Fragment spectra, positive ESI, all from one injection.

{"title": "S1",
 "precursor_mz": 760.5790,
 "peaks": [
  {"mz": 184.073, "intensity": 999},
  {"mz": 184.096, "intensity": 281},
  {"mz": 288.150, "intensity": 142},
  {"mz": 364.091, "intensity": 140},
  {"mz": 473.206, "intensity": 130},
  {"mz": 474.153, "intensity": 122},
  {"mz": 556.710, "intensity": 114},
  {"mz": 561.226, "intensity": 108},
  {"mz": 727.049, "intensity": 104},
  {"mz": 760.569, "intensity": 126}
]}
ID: A weak lead: PC 34:1, C42H82NO8P, [M+H]+. A better scan would help confirm this. RT = 6.3 min.
Assigned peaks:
- m/z 184.073 C5H15NO4P+
- m/z 184.096 C9H14NO3+

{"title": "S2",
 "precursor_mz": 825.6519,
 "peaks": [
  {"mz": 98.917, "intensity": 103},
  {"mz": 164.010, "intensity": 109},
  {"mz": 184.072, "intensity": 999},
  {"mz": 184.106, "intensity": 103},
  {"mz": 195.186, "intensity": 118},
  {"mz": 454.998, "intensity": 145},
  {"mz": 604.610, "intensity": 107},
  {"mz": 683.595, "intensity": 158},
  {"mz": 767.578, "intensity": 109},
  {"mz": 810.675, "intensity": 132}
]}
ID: Best ion formula, uncertain: C45H91N2NaO7P+. This ion alone may not settle the call. RT = 7.6 min.
Assigned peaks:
- m/z 195.186 C12H23N2+

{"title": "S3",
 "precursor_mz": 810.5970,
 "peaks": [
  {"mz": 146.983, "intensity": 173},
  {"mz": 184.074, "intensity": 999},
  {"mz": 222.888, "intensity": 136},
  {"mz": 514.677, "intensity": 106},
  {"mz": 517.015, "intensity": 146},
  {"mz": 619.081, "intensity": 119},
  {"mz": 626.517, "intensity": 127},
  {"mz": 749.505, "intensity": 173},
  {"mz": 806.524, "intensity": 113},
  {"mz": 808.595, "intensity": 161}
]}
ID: Probably PC 38:4, C46H84NO8P, as [M+H]+. RT = 7.5 min.
Assigned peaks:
- m/z 146.983 C4H4O4P+
- m/z 184.074 C5H15NO4P+

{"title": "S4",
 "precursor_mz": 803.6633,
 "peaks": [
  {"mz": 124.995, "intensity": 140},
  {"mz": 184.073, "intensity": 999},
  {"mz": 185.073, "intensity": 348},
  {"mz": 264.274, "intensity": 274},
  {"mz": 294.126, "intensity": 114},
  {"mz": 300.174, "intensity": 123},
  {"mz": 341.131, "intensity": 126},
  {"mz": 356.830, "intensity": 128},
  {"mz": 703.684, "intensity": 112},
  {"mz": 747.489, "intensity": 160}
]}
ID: A weak lead: SM 40:1;O3, C45H91N2O7P, [M+H]+. RT = 6.9 min.
Assigned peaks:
- m/z 184.073 C5H15NO4P+
- m/z 703.684 C42H92N2O3P+

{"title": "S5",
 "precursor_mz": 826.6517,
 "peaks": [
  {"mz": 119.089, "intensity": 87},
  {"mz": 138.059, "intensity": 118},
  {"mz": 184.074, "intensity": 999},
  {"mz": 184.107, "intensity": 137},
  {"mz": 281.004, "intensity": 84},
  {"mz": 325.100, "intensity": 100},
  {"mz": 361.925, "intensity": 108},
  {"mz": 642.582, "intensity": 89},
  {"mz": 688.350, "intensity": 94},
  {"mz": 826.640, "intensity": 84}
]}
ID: A weak lead: SM 42:4;O3, C47H89N2O7P, [M+H]+. What was isolated is the M+1 isotope of that ion. RT = 8.0 min

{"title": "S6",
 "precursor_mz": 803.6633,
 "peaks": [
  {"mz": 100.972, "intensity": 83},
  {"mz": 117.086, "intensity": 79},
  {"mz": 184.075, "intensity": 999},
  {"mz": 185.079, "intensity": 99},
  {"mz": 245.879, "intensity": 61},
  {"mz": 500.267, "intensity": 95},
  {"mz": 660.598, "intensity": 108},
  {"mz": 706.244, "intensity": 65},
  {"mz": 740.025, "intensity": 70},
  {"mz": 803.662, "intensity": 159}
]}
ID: Best ion formula, uncertain: C45H92N2O7P+. RT = 7.5 min.
Assigned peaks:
- m/z 184.075 C12H10NO+
- m/z 803.662 C45H92N2O7P+ (precursor)

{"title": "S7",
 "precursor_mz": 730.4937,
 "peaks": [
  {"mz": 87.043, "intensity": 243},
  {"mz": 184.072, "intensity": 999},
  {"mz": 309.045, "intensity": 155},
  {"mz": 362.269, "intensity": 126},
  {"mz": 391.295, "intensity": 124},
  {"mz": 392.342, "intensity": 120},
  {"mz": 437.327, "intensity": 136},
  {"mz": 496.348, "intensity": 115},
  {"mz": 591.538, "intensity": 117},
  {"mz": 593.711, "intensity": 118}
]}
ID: Fragments with one fitting formula: 87.043 C4H7O2+. Candidate ion formulas, none certain: C39H72NO9S+, score 0.09. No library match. RT = 7.4 min

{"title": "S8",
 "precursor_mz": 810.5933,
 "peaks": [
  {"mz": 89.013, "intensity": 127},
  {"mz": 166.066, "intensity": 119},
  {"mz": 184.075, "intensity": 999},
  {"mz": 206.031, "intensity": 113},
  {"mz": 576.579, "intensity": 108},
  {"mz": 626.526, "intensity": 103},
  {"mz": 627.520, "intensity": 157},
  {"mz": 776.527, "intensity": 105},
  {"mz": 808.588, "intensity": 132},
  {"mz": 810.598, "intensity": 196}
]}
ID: Best ion formula, uncertain: C44H86NNaO8P+. This ion alone may not settle the call. RT = 8.1 min.
Assigned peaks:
- m/z 166.066 C12H8N+
- m/z 810.598 C44H86NNaO8P+ (precursor)

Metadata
Mass spectrometer: maXis
Sample: run type: blank
Study: CF Strains ASM Media
